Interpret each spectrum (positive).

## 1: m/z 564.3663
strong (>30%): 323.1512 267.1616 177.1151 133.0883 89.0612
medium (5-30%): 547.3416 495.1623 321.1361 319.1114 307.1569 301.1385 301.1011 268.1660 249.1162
Likely dodecaethylene glycol, OCCOCCOCCOCCOCCOCCOCCOCCOCCOCCOCCOCCO (C24H50O13, [M+NH4]+). Retention time: 3.3 min.
Fragment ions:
- m/z 547.3416 C24H51O13+ (loss of NH3)
- m/z 307.1569 C17H23O5+
- m/z 267.1616 C15H23O4+
- m/z 249.1162 C14H17O4+
- m/z 177.1151 C8H17O4+ (piece *CCOCCOCCOCCO)
- m/z 133.0883 C6H13O3+ (piece *CCOCCOCCO)
- m/z 89.0612 C4H9O2+ (piece *CCOCCO)
Structure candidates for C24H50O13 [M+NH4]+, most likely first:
- dodecaethylene glycol, OCCOCCOCCOCCOCCOCCOCCOCCOCCOCCOCCOCCO, p=72%
- none of these, p=28%

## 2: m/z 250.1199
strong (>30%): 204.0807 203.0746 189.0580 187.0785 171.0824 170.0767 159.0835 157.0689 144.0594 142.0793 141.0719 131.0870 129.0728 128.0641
Precursor loses C2H6O to 204.0807. Retention time: 3.3 min.

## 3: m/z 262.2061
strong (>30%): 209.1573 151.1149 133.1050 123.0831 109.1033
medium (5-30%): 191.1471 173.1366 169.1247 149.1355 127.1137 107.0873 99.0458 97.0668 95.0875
No annotation. Retention time: 3.3 min.

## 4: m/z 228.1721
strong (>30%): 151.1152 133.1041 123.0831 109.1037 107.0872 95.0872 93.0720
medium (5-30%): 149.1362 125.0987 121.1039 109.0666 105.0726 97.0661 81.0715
Small ions: 123.0831 C8H11O+, 121.1039 C9H13+, 109.1037 C8H13+, 107.0872 C8H11+, 95.0872 C7H11+, 93.0720 C7H9+, 81.0715 C6H9+. Retention time: 3.4 min.

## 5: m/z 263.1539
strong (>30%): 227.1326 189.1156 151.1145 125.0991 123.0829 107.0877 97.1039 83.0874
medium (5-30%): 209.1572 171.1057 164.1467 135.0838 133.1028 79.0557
Precursor loses 2 H2O to 227.1326. Small ions: 164.1467 C11H18N+, 125.0991 C8H13O+, 107.0877 C8H11+, 97.1039 C7H13+, 83.0874 C6H11+, 79.0557 C6H7+. Retention time: 3.4 min.

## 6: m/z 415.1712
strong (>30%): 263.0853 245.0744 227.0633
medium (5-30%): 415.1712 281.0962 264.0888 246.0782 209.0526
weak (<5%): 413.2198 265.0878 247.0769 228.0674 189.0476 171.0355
Candidate ion formulas, none certain: C22H27N2O4S+ (95% of fragment height). Retention time: 3.5 min.

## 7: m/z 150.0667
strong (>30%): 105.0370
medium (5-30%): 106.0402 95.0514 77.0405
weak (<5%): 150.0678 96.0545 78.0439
Ion C7H8N3O+, likely [M+H]+ of C7H7N3O; structure open. Some main peaks are unassigned, so the spectrum may be mixed. Retention time: 3.7 min.

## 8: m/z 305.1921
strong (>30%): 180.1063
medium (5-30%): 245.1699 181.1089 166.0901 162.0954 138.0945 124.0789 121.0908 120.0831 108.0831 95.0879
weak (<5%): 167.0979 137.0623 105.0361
Small ions: 95.0879 C7H11+. Retention time: 3.7 min.

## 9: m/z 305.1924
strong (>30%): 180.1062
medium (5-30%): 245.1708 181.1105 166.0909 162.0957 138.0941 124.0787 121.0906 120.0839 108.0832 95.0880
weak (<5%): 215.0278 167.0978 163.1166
Precursor loses C2H4O2 to 245.1708. Small ions: 138.0941 C8H12NO+, 124.0787 C7H10NO+, 95.0880 C7H11+. Retention time: 3.7 min.

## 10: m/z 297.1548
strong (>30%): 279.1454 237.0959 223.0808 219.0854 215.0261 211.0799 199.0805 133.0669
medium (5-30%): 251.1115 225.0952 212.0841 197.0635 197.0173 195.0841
Precursor loses H2O to 279.1454. Retention time: 3.7 min.

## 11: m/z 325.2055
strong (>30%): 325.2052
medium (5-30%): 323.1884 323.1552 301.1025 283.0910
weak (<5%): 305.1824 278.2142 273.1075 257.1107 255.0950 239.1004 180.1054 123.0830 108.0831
Small ions: 108.0831 C7H10N+. Retention time: 3.8 min.

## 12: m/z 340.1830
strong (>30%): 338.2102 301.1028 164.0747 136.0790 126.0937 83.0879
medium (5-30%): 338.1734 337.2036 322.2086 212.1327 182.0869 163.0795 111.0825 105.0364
Small ions: 83.0879 C6H11+. Retention time: 3.8 min.

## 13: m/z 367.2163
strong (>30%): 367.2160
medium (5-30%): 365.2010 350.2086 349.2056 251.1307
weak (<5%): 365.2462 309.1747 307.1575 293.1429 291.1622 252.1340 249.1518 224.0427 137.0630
Candidate ion formulas, none certain: C20H31O6+ (74% of fragment height); C17H35O6S+ (73% of fragment height). If right, neutral C20H30O6, [M+H]+. Under C20H31O6+: fragment formulas: 349.2056 C20H29O5+, 309.1747 C17H25O5+, 307.1575 C17H23O5+, 293.1429 C16H21O5+, 291.1622 C17H23O4+, 251.1307 C14H19O4+, 249.1518 C15H21O3+. Precursor loses H2O to 349.2056. Retention time: 3.8 min.

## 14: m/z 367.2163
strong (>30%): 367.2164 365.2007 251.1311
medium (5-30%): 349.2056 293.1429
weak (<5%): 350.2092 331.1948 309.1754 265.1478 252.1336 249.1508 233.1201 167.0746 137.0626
Best ion formula, uncertain: C20H31O6+. Retention time: 3.8 min.
Fragment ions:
- m/z 367.2164 C20H31O6+ (precursor)
- m/z 349.2056 C20H29O5+ (loss of H2O)
- m/z 331.1948 C20H27O4+ (loss of 2 H2O)
- m/z 309.1754 C17H25O5+ (loss of C3H6O)
- m/z 293.1429 C16H21O5+ (loss of C4H10O)
- m/z 265.1478 C15H21O4+
- m/z 251.1311 C14H19O4+
- m/z 249.1508 C15H21O3+
- m/z 233.1201 C14H17O3+
- m/z 137.0626 C8H9O2+

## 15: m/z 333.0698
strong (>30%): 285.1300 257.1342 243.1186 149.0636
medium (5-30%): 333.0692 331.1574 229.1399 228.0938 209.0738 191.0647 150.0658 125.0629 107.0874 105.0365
Small ions: 107.0874 C8H11+. Retention time: 3.9 min.

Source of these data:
Organism: Homo sapiens
Instrument: impact
Material: feces
Method: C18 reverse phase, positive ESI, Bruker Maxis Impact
Clinical group: type 1 diabetes
Extract: methanol-water (1:1)
Data set: SEED Grants - - Fecal
